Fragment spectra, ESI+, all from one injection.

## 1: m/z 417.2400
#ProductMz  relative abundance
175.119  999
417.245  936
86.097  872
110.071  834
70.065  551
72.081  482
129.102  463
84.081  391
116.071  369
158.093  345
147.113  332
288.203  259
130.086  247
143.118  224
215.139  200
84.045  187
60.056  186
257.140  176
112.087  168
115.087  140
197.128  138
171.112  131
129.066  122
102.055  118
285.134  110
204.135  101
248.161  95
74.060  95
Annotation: Low-mass fragments fit 158.093 C6H12N3O2+, 147.113 C6H15N2O2+, 143.118 C7H15N2O+, 129.102 C6H13N2O+, 129.066 C5H9N2O2+, 116.071 C5H10NO2+, 115.087 C5H11N2O+, 112.087 C5H10N3+, 110.071 C5H8N3+, 102.055 C4H8NO2+, 86.097 C5H12N+, 84.081 C5H10N+, 84.045 C4H6NO+, 74.060 C3H8NO+, 72.081 C4H10N+, 70.065 C4H8N+. Often a marker: 110.071 (histidine immonium), 86.097 (leucine or isoleucine immonium), 84.081 (lysine or pipecolate immonium); isomers are possible. Formula: undetermined. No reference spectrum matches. Observed at 0.4 min.

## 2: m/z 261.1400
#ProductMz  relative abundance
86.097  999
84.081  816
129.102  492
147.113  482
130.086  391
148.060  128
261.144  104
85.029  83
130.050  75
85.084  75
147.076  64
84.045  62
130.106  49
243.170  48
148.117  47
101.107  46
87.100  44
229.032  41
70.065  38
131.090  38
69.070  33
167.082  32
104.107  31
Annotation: Low-mass fragments fit 86.097 C5H12N+, 84.081 C5H10N+, 84.045 C4H6NO+. Often a marker: 86.097 (leucine or isoleucine immonium), 84.081 (lysine or pipecolate immonium); isomers are possible. Formula: undetermined. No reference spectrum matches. Observed at 0.3 min.

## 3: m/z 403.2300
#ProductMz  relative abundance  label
86.097  999  C5H12N+
175.119  982  C6H15N4O2+
72.081  738  C4H10N+
403.229  669  C16H31N6O6+ (precursor)
288.203  593  C12H26N5O3+ (C4H5NO3 lost)
129.102  574  C6H13N2O+
84.081  569  C5H10N+
70.065  497  C4H8N+
147.113  330  C6H15N2O2+
158.093  285  C6H12N3O2+
201.124  285  C9H17N2O3+
116.071  272  C5H10NO2+
130.086  258  C6H12NO2+
84.044  185  C4H6NO+
110.071  166  C5H8N3+
60.056  160
156.077  158  C6H10N3O2+
115.087  147  C5H11N2O+
112.087  113  C5H10N3+
101.071  101  C4H9N2O+
102.055  100  C4H8NO2+
88.040  98  C3H6NO2+
218.150  91  C9H20N3O3+ (C7H11N3O3 lost)
157.134  90  C8H17N2O+
183.113  90  C9H15N2O2+
159.077  87  C6H11N2O3+
60.045  85  C2H6NO+
143.118  83  C7H15N2O+
Annotation: C16H31N6O6+; most likely C16H30N6O6 as [M+H]+. No structure assigned. Likely class: Polypeptides. Observed at 0.4 min.
Possible structures for C16H30N6O6 [M+H]+ (probability): aspartylleucylarginine, CC(C)CC(NC(=O)C(N)CC(=O)O)C(=O)NC(CCCN=C(N)N)C(=O)O: 30% | Asp-Ile-Arg, CCC(C)C(NC(=O)C(N)CC(=O)O)C(=O)NC(CCCN=C(N)N)C(=O)O: 25% | other: 45%

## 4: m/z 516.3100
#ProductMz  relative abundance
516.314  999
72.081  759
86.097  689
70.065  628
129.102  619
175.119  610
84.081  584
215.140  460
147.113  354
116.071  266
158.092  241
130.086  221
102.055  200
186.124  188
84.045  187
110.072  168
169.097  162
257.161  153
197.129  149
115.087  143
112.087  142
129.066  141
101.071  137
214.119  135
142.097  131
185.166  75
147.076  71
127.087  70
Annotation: Low-mass fragments fit 169.097 C8H13N2O2+, 158.092 C6H12N3O2+, 147.113 C6H15N2O2+, 147.076 C5H11N2O3+, 142.097 C6H12N3O+, 130.086 C6H12NO2+, 129.102 C6H13N2O+, 129.066 C5H9N2O2+, 127.087 C6H11N2O+, 116.071 C5H10NO2+, 115.087 C5H11N2O+, 112.087 C5H10N3+, 110.072 C5H8N3+, 102.055 C4H8NO2+, 101.071 C4H9N2O+, 86.097 C5H12N+, 84.081 C5H10N+, 84.045 C4H6NO+, 72.081 C4H10N+, 70.065 C4H8N+. Often a marker: 110.072 (histidine immonium), 86.097 (leucine or isoleucine immonium), 84.081 (lysine or pipecolate immonium); isomers are possible. Formula: undetermined. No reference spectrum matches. Observed at 0.4 min.

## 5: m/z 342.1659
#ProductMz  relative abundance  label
70.065  999  C4H8N+
227.103  488  C10H15N2O4+ (C5H9NO2 lost)
199.108  424  C9H15N2O3+ (C6H9NO3 lost)
116.071  217  C5H10NO2+
110.071  106  C5H8N3+
342.166  48  C15H24N3O6+ (precursor)
129.102  46  C6H13N2O+
84.081  41  C5H10N+
156.077  41  C6H10N3O2+ (C9H14O4 lost)
Annotation: [M+H]+ of C15H23N3O6; probably Pro-Glu-Pro, O=C(O)CCC(NC(=O)C1CCCN1)C(=O)N1CCCC1C(=O)O or a near isomer. Likely class: Polypeptides. Observed at 0.3 min.
Possible structures for C15H23N3O6 [M+H]+ (probability): Pro-Glu-Pro, O=C(O)CCC(NC(=O)C1CCCN1)C(=O)N1CCCC1C(=O)O: 73% | other: 27%

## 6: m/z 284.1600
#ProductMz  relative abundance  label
70.065  999  C4H8N+
110.071  653  C5H8N3+ (C8H14O4 lost)
141.102  616  C7H13N2O+ (C6H9NO3 lost)
116.071  597  C5H10NO2+ (C8H12N2O2 lost)
169.097  515  C8H13N2O2+ (C5H9NO2 lost)
187.108  234  C8H15N2O3+ (C5H7NO lost)
152.057  148
84.081  138  C5H10N+
136.076  137  C8H10NO+ (C5H12N2O3 lost)
74.060  122  C3H8NO+
156.077  108  C6H10N3O2+ (C7H12O2 lost)
284.164  88  C13H22N3O4+ (precursor)
86.097  84  C5H12N+ (C8H10N2O4 lost)
129.102  65  C6H13N2O+ (C7H9NO3 lost)
182.082  55  C9H12NO3+ (C4H10N2O lost)
153.041  53
120.081  51  C8H10N+ (C5H12N2O4 lost)
84.045  48  C4H6NO+
72.081  43  C4H10N+
130.086  39
Annotation: [M+H]+ of C13H21N3O4; a weak lead is Pro-Ala-Pro, CC(NC(=O)C1CCCN1)C(=O)N1CCCC1C(=O)O or something close to it. Likely class: Polypeptides. Observed at 0.4 min.
Possible structures for C13H21N3O4 [M+H]+ (probability): Pro-Ala-Pro, CC(NC(=O)C1CCCN1)C(=O)N1CCCC1C(=O)O: 66% | other: 34%

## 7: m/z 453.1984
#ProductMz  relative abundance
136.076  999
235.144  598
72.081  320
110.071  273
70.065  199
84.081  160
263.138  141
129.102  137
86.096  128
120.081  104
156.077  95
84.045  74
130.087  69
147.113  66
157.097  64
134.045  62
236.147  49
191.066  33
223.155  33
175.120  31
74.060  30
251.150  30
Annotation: Low-mass fragments fit 157.097 C7H13N2O2+, 147.113 C6H15N2O2+, 136.076 C8H10NO+, 130.087 C6H12NO2+, 129.102 C6H13N2O+, 120.081 C8H10N+, 110.071 C5H8N3+, 86.096 C5H12N+, 84.081 C5H10N+, 84.045 C4H6NO+, 72.081 C4H10N+, 70.065 C4H8N+. Often a marker: 136.076 (tyrosine immonium), 110.071 (histidine immonium), 84.081 (lysine or pipecolate immonium); isomers are possible. Tentative formulas, best first: C20H29N4O8+ (score 0.30, explains 95%). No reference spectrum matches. Observed at 0.5 min.

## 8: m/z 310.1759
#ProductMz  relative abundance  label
213.123  999  C10H17N2O3+ (C5H7NO lost)
70.065  977  C4H8N+
136.076  621  C8H10NO+ (C7H14N2O3 lost)
84.081  452  C5H10N+
213.001  377
310.176  372  C15H24N3O4+ (precursor)
102.091  293  C5H12NO+
116.071  222  C5H10NO2+ (C10H14N2O2 lost)
126.055  220  C6H8NO2+ (C9H16N2O2 lost)
129.102  200  C6H13N2O+ (C9H11NO3 lost)
98.060  200  C5H8NO+
86.097  150  C5H12N+
130.086  131  C6H12NO2+ (C9H12N2O2 lost)
195.113  131  C10H15N2O2+ (C5H9NO2 lost)
147.113  103  C6H15N2O2+ (C9H9NO2 lost)
72.081  95  C4H10N+
84.045  93  C4H6NO+
110.071  54  C5H8N3+
88.039  50  C3H6NO2+
167.118  48  C9H15N2O+ (C6H9NO3 lost)
130.050  48  C5H8NO3+ (C10H16N2O lost)
147.077  47  C5H11N2O3+ (C10H13NO lost)
231.012  40
199.990  39
119.049  38
214.127  37
148.060  36
254.055  35
Annotation: [M+H]+ of C15H23N3O4; probably Pro-Pro-Pro, O=C(O)C1CCCN1C(=O)C1CCCN1C(=O)C1CCCN1 or a near isomer. Likely class: Polypeptides. Observed at 0.3 min.
Possible structures for C15H23N3O4 [M+H]+ (probability): Pro-Pro-Pro, O=C(O)C1CCCN1C(=O)C1CCCN1C(=O)C1CCCN1: 71% | other: 29%

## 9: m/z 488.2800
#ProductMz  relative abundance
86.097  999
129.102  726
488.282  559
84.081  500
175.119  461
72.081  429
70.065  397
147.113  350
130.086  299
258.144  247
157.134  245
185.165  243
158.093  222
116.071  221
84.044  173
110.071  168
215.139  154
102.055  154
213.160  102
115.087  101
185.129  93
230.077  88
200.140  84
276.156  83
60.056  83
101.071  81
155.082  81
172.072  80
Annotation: Low-mass fragments fit 158.093 C6H12N3O2+, 157.134 C8H17N2O+, 155.082 C7H11N2O2+, 147.113 C6H15N2O2+, 130.086 C6H12NO2+, 129.102 C6H13N2O+, 116.071 C5H10NO2+, 115.087 C5H11N2O+, 110.071 C5H8N3+, 102.055 C4H8NO2+, 101.071 C4H9N2O+, 86.097 C5H12N+, 84.081 C5H10N+, 84.044 C4H6NO+, 72.081 C4H10N+, 70.065 C4H8N+. Often a marker: 110.071 (histidine immonium), 86.097 (leucine or isoleucine immonium), 84.081 (lysine or pipecolate immonium); isomers are possible. Formula: undetermined. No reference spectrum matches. Observed at 0.4 min.

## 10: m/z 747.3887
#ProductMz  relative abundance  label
72.081  999  C4H10N+
86.097  941  C5H12N+
129.102  765  C6H13N2O+
185.165  740  C10H21N2O+
84.081  665  C5H10N+
262.140  569  C10H20N3O5+
130.086  493  C6H12NO2+
147.113  488  C6H15N2O2+
145.061  304  C5H9N2O3+
213.160  261  C11H21N2O2+
102.055  259  C4H8NO2+
747.395  240  C31H55N8O13+ (precursor)
535.239  196  C24H39O13+
226.117  188  C8H14N6O2+•
187.071  183  C7H11N2O4+
373.172  166
84.045  137  C4H6NO+
274.104  136
244.130  129
448.207  125
117.066  107  C4H9N2O2+
389.130  99
159.077  66  C6H11N2O3+
209.093  65  C10H13N2O3+
201.124  64  C9H17N2O3+
245.077  61  C9H13N2O6+
60.045  51  C2H6NO+
173.128  50  C8H17N2O2+
Annotation: [M+H]+ of C31H54N8O13; a weak lead is CC(C)CC(NC(=O)C(N)C(C)C)C(=O)NC(CO)C(=O)NCC(=O)NC(CCC(=O)O)C(=O)NC(CC(=O)O)C(=O)NC(CCCCN)C(=O)O or something close to it. Observed at 0.4 min.
Possible structures for C31H54N8O13 [M+H]+ (probability): CC(C)CC(NC(=O)C(N)C(C)C)C(=O)NC(CO)C(=O)NCC(=O)NC(CCC(=O)O)C(=O)NC(CC(=O)O)C(=O)NC(CCCCN)C(=O)O: 33% | other: 67%

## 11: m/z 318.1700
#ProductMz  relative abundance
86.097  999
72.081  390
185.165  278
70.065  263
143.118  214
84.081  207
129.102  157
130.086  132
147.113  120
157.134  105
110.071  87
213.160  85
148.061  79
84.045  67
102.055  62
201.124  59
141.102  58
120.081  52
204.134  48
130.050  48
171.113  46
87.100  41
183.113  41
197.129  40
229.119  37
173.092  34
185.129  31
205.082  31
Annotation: Low-mass fragments fit 157.134 C8H17N2O+, 148.061 C5H10NO4+, 147.113 C6H15N2O2+, 143.118 C7H15N2O+, 141.102 C7H13N2O+, 130.086 C6H12NO2+, 129.102 C6H13N2O+, 120.081 C8H10N+, 110.071 C5H8N3+, 102.055 C4H8NO2+, 86.097 C5H12N+, 84.081 C5H10N+, 84.045 C4H6NO+, 72.081 C4H10N+, 70.065 C4H8N+. Often a marker: 86.097 (leucine or isoleucine immonium), 84.081 (lysine or pipecolate immonium), 70.065 (proline immonium); isomers are possible. Formula: undetermined. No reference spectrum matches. Observed at 0.5 min.

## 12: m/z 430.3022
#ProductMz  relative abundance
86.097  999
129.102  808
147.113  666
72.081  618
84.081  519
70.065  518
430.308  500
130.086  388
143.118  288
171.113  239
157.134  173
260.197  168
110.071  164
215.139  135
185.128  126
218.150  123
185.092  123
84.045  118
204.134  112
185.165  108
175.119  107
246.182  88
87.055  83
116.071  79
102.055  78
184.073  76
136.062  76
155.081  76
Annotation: Tentative formulas, best first: C20H40N5O5+ (score 0.52, explains 100%). If right, neutral C20H39N5O5, [M+H]+. If C20H40N5O5+: fragments: 260.197 C12H26N3O3+, 246.182 C11H24N3O3+, 218.150 C9H20N3O3+, 215.139 C10H19N2O3+, 204.134 C8H18N3O3+, 185.165 C10H21N2O+, 185.128 C9H17N2O2+, 185.092 C8H13N2O3+, 175.119 C6H15N4O2+, 171.113 C8H15N2O2+, 157.134 C8H17N2O+, 155.081 C7H11N2O2+, 147.113 C6H15N2O2+, 143.118 C7H15N2O+, 136.062 C5H6N5+, 130.086 C6H12NO2+, 129.102 C6H13N2O+, 116.071 C5H10NO2+, 110.071 C5H8N3+, 102.055 C4H8NO2+, 87.055 C3H7N2O+, 86.097 C5H12N+, 84.081 C5H10N+, 84.045 C4H6NO+, 72.081 C4H10N+, 70.065 C4H8N+. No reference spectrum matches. Observed at 0.4 min.

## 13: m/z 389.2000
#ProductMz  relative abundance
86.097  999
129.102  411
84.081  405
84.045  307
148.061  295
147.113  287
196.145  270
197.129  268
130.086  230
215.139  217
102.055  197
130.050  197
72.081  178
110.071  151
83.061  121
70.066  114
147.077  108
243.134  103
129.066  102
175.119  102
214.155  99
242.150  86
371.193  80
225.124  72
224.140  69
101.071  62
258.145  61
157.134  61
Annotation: Low-mass fragments fit 157.134 C8H17N2O+, 148.061 C5H10NO4+, 147.113 C6H15N2O2+, 147.077 C5H11N2O3+, 130.086 C6H12NO2+, 130.050 C5H8NO3+, 129.102 C6H13N2O+, 129.066 C5H9N2O2+, 110.071 C5H8N3+, 102.055 C4H8NO2+, 101.071 C4H9N2O+, 86.097 C5H12N+, 84.081 C5H10N+, 84.045 C4H6NO+, 83.061 C4H7N2+, 72.081 C4H10N+, 70.066 C4H8N+. Often a marker: 110.071 (histidine immonium), 86.097 (leucine or isoleucine immonium), 84.081 (lysine or pipecolate immonium); isomers are possible. Tentative formulas, best first: C14H30N4NaO7+ (score 0.20, explains 100%). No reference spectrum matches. Observed at 0.4 min.

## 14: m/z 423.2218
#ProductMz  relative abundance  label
84.081  999  C5H10N+
147.113  751  C6H15N2O2+
129.102  746  C6H13N2O+
130.086  628  C6H12NO2+
120.081  585  C8H10N+
136.076  558  C8H10NO+
86.097  380  C5H12N+
70.065  273  C4H8N+
249.160  234  C14H21N2O2+ (C6H10N2O4 lost)
110.071  225  C5H8N3+
72.081  194  C4H10N+
84.044  187  C4H6NO+
423.227  158  C20H31N4O6+ (precursor)
405.215  145  C20H29N4O5+ (H2O lost)
249.123  132  C13H17N2O3+ (C7H14N2O3 lost)
175.119  122  C6H15N4O2+
184.073  105  C9H12O4+•
102.055  104  C4H8NO2+
186.092  90  C12H12NO+
104.053  89
231.113  84  C13H15N2O2+ (C7H16N2O4 lost)
260.195  54
147.076  44  C5H11N2O3+
74.060  43  C3H8NO+
130.050  43  C5H8NO3+
101.071  41  C4H9N2O+
258.145  41  C11H20N3O4+ (C9H11NO2 lost)
294.181  41  C15H24N3O3+ (C5H7NO3 lost)
Annotation: Tentative composition C20H31N4O6+. A better scan would help confirm this. Observed at 0.4 min.
Possible structures for C20H30N4O6 [M+H]+ (probability): glutamylphenylalanyllysine, NCCCCC(NC(=O)C(Cc1ccccc1)NC(=O)C(N)CCC(=O)O)C(=O)O: 43% | other: 57%

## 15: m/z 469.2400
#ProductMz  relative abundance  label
110.071  999  C5H8N3+
124.087  575  C6H10N3+
223.156  503  C11H19N4O+
227.115  333  C9H15N4O3+
86.097  326  C5H12N+
136.076  313  C8H10NO+
251.151  281  C12H19N4O2+
70.065  250  C4H8N+
156.077  244  C6H10N3O2+
178.134  223  C10H16N3+
84.081  209  C5H10N+
469.240  165  C20H33N6O7+ (precursor)
129.102  146  C6H13N2O+
72.081  121  C4H10N+
84.045  113  C4H6NO+
138.066  91  C6H8N3O+
60.045  55  C2H6NO+
116.071  46  C5H10NO2+
147.112  45  C6H15N2O2+
195.087  45
235.120  38
126.055  37
130.087  36
189.087  34
263.112  34
87.056  34
226.119  34
322.187  34
Annotation: C20H33N6O7+; most likely C20H32N6O7 as [M+H]+. No structure assigned. Observed at 0.4 min.

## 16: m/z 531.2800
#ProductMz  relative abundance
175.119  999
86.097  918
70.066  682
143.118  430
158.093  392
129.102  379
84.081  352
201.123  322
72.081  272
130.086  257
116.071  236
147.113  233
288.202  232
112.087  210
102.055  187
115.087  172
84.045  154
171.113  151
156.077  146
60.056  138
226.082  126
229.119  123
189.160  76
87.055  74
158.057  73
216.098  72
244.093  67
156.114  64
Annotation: Low-mass fragments fit 171.113 C8H15N2O2+, 158.093 C6H12N3O2+, 156.077 C6H10N3O2+, 147.113 C6H15N2O2+, 143.118 C7H15N2O+, 130.086 C6H12NO2+, 129.102 C6H13N2O+, 116.071 C5H10NO2+, 115.087 C5H11N2O+, 112.087 C5H10N3+, 102.055 C4H8NO2+, 87.055 C3H7N2O+, 86.097 C5H12N+, 84.081 C5H10N+, 84.045 C4H6NO+, 72.081 C4H10N+, 70.066 C4H8N+. Often a marker: 86.097 (leucine or isoleucine immonium), 84.081 (lysine or pipecolate immonium), 84.045 (glutamate or glutamine fragment); isomers are possible. Formula: undetermined. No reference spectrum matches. Observed at 0.4 min.

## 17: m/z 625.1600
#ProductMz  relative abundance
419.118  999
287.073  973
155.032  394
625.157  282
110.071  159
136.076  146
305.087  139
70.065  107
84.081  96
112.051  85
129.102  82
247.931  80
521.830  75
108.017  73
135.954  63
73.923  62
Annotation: Low-mass fragments fit 136.076 C8H10NO+, 129.102 C6H13N2O+, 112.051 C4H6N3O+, 110.071 C5H8N3+, 84.081 C5H10N+, 70.065 C4H8N+. Often a marker: 110.071 (histidine immonium); isomers are possible. Formula: undetermined. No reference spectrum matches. Observed at 0.4 min.

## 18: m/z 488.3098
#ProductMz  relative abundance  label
86.097  999  C5H12N+
129.102  608  C6H13N2O+
72.081  515  C4H10N+
147.113  511  C6H15N2O2+
84.081  488  C5H10N+
488.315  386
70.065  380  C4H8N+
130.086  306  C6H12NO2+
175.119  289  C6H15N4O2+
215.139  206  C10H19N2O3+
84.044  158  C4H6NO+
185.165  154  C10H21N2O+
201.123  137  C9H17N2O3+
157.134  129  C8H17N2O+
110.071  119  C5H8N3+
246.181  113  C11H24N3O3+
101.071  112  C4H9N2O+
243.133  107  C11H19N2O4+
116.071  102  C5H10NO2+
262.140  94  C10H20N3O5+
470.300  90
183.113  85  C9H15N2O2+
197.129  85  C10H17N2O2+
158.092  84  C6H12N3O2+
199.181  83  C11H23N2O+
102.055  76  C4H8NO2+
115.087  70  C5H11N2O+
258.144  66
Annotation: C22H42N5O7+; most likely C22H41N5O7 as [M+H]+. No structure assigned. Likely class: Polypeptides. Observed at 0.4 min.
Possible structures for C22H41N5O7 [M+H]+ (probability): CC(C)CC(NC(=O)C(N)CCC(=O)O)C(=O)NC(C(=O)NC(CCCCN)C(=O)O)C(C)C (in silico): 5% | CCC(C)C(NC(=O)C(N)CCC(=O)O)C(=O)NC(C(=O)NC(CCCCN)C(=O)O)C(C)C (in silico): 3% | CC(C)CC(N)C(=O)NC(CCC(=O)O)C(=O)NC(C(=O)NC(CCCCN)C(=O)O)C(C)C (in silico): 3% | other: 89%

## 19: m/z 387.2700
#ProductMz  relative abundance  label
387.272  999  C17H35N6O4+ (precursor)
175.119  951  C6H15N4O2+
86.097  698  C5H12N+
70.065  481  C4H8N+
129.102  403  C6H13N2O+
84.081  388  C5H10N+
72.081  357  C4H10N+
185.165  275  C10H21N2O+
130.086  198  C6H12NO2+
116.071  196  C5H10NO2+
147.113  187  C6H15N2O2+
158.093  178  C6H12N3O2+
196.145  157  C10H18N3O+ (C7H17N3O3 lost)
84.045  154  C4H6NO+
60.056  140
371.229  115
101.071  113  C4H9N2O+
110.071  103  C5H8N3+
197.128  101  C10H17N2O2+ (C7H18N4O2 lost)
370.247  98  C17H32N5O4+ (NH3 lost)
112.087  82  C5H10N3+
147.077  80  C5H11N2O3+
213.160  79  C11H21N2O2+ (C6H14N4O2 lost)
257.161  79  C11H21N4O3+ (C6H14N2O lost)
129.066  78  C5H9N2O2+
115.087  77  C5H11N2O+
130.097  73  C5H12N3O+
142.098  70  C6H12N3O+
Annotation: [M+H]+ of C17H34N6O4; a weak lead is isoleucylvalylarginine, CCC(C)C(N)C(=O)NC(C(=O)NC(CCCN=C(N)N)C(=O)O)C(C)C or something close to it. Likely class: Polypeptides. Observed at 0.4 min.
Possible structures for C17H34N6O4 [M+H]+ (probability): isoleucylvalylarginine, CCC(C)C(N)C(=O)NC(C(=O)NC(CCCN=C(N)N)C(=O)O)C(C)C: 19% | leucylvalylarginine, CC(C)CC(N)C(=O)NC(C(=O)NC(CCCNC(=N)N)C(=O)O)C(C)C: 8% | valylleucylarginine, CC(C)CC(NC(=O)C(N)C(C)C)C(=O)NC(CCCN=C(N)N)C(=O)O: 5% | VIR, CCC(C)C(NC(=O)C(N)C(C)C)C(=O)NC(CCCN=C(N)N)C(=O)O: 5% | other: 63%

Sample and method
Organism or sample type: Mus musculus
Mass spectrometer: Q Exactive
Study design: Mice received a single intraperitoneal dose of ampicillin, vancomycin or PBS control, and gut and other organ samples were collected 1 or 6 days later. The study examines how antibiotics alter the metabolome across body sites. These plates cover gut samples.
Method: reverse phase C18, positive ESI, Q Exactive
Extract: methanol-water (1:1)
Dataset: ABX 3D Mouse Plates 1-16
Keywords: 3DMouse
MassIVE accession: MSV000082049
